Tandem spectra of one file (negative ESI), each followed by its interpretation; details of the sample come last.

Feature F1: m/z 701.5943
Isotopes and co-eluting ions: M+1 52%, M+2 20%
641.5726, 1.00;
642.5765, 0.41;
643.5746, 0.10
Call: Best ion formula, uncertain: C41H81O8-. Another ion of the same compound would help confirm this. It comes off at 629 s.
Peak formulas, by exact mass: 641.5726 = C39H77O6- (loss of C2H4O2)

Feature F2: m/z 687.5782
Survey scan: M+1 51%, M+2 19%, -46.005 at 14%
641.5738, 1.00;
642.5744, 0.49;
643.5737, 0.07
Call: Likely inorganic or metal-containing ion. It comes off at 629 s.

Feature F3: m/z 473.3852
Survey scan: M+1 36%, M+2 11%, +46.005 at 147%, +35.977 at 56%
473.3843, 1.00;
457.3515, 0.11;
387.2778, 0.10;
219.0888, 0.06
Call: Best ion formula, uncertain: C27H53O6-. A better scan would help confirm this. It comes off at 629 s.

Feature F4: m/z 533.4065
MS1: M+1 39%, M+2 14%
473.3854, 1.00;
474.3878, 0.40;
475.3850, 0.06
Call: Best ion formula, uncertain: C29H57O8-. Another ion of the same compound would help confirm this. It comes off at 629 s.
Peak formulas, by exact mass: 473.3854 = C27H53O6- (loss of C2H4O2)

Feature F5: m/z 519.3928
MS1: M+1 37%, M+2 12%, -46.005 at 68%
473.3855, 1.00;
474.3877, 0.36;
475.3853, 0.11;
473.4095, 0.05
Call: The ion is C28H55O8-. A better scan would help confirm this. It comes off at 629 s.
Peak formulas, by exact mass: 473.3855 = C27H53O6- (loss of CH2O2)

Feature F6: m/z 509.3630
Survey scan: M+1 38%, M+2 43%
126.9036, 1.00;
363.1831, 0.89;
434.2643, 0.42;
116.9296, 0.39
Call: Best ion formula, uncertain: C33H49O4-. A better scan would help confirm this. Some main peaks are unassigned, so the spectrum may be mixed. It comes off at 630 s.

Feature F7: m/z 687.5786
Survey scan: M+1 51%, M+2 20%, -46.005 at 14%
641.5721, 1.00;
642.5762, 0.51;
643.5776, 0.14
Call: Likely inorganic or metal-containing ion. It comes off at 631 s.

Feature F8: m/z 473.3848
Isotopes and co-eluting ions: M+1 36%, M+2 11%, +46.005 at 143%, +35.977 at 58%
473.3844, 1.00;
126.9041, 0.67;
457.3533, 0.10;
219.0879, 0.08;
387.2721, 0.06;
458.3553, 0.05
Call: Best ion formula, uncertain: C27H53O6-. Another ion of the same compound would help confirm this. It comes off at 631 s.

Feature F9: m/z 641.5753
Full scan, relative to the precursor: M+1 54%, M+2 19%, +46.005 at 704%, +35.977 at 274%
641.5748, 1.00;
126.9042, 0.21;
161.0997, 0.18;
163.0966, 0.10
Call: Best ion formula, uncertain: C39H77O6-. A better scan would help confirm this. It comes off at 631 s.

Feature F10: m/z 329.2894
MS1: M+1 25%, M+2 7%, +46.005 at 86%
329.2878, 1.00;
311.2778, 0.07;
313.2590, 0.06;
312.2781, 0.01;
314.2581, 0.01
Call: Best ion formula, uncertain: C19H38NO3-. The selected precursor is its M+1 isotope peak. It comes off at 631 s.

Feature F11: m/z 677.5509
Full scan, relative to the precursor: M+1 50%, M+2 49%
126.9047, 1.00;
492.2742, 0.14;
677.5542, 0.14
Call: Likely inorganic or metal-containing ion. A better scan would help confirm this. It comes off at 632 s.

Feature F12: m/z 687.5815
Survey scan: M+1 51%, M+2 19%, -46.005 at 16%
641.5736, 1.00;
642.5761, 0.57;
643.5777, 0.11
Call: Likely inorganic or metal-containing ion. It comes off at 632 s.

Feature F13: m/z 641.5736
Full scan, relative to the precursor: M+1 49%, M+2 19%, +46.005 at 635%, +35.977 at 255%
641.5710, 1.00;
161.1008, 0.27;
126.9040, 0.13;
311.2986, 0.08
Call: Best ion formula, uncertain: C39H77O6-. A better scan would help confirm this. It comes off at 633 s.

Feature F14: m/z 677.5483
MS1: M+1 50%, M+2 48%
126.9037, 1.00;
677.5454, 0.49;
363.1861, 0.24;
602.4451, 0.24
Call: Likely inorganic or metal-containing ion. A better scan would help confirm this. It comes off at 635 s.

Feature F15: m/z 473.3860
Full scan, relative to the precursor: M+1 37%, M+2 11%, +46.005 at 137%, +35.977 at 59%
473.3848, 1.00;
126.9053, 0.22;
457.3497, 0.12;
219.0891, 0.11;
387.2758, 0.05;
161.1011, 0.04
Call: Best ion formula, uncertain: C27H53O6-. A better scan would help confirm this. It comes off at 635 s.

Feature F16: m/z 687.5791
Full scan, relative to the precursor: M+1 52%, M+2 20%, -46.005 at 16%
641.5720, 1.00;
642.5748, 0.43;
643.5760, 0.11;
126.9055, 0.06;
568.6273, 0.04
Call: Likely inorganic or metal-containing ion. It comes off at 635 s.

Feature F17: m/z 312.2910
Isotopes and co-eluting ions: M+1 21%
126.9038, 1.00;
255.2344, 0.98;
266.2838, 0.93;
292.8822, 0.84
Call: The ion is C19H38NO2-. A better scan would help confirm this. It comes off at 636 s.

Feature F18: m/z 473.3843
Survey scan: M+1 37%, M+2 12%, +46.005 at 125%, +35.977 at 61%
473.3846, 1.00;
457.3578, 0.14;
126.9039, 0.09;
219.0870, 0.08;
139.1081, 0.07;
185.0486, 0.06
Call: Best ion formula, uncertain: C27H53O6-. A better scan would help confirm this. It comes off at 637 s.

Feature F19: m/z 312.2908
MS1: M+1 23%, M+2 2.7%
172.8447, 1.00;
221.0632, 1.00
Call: The ion is C19H38NO2-. A better scan would help confirm this. It comes off at 638 s.

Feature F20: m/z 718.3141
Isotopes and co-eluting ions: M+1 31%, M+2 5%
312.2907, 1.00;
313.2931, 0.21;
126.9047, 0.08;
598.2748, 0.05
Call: No confident match or formula. It comes off at 638 s.

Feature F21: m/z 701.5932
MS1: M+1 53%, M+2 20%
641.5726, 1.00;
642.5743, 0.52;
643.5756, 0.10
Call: Best ion formula, uncertain: C41H81O8-. Another ion of the same compound would help confirm this. It comes off at 638 s.
Peak formulas, by exact mass: 641.5726 = C39H77O6- (loss of C2H4O2)

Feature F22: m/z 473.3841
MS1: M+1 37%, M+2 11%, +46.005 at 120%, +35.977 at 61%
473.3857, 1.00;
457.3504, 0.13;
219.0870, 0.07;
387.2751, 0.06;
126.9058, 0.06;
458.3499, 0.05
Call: The ion is C27H53O6-. A better scan would help confirm this. It comes off at 638 s.

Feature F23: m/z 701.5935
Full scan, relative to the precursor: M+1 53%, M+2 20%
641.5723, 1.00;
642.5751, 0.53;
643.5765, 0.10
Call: Best ion formula, uncertain: C41H81O8-. Another ion of the same compound would help confirm this. It comes off at 640 s.
Peak formulas, by exact mass: 641.5723 = C39H77O6- (loss of C2H4O2)

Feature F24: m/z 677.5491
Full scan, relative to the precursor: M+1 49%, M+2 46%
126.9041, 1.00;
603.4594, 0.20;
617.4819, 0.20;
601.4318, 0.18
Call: Best ion formula, uncertain: C39H78ClO6-. Another ion of the same compound would help confirm this. Some main peaks are unassigned, so the spectrum may be mixed. It comes off at 640 s.

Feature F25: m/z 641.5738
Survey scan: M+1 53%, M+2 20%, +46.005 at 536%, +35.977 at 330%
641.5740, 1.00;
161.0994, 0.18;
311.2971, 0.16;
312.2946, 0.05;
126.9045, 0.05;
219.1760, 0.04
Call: Best ion formula, uncertain: C39H77O6-. It comes off at 642 s.

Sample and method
Sample origin: Asparagopsis taxiformis
MS platform: Bruker timsTOF
This injection: sampling year: 2021; material: gametophyte thalli; time: Fall; month: 10; chromatography: Reversed phase; Phenomenex Kinetex C18 (50 x 2.1mm,1.7um); site: Shikmona
Title: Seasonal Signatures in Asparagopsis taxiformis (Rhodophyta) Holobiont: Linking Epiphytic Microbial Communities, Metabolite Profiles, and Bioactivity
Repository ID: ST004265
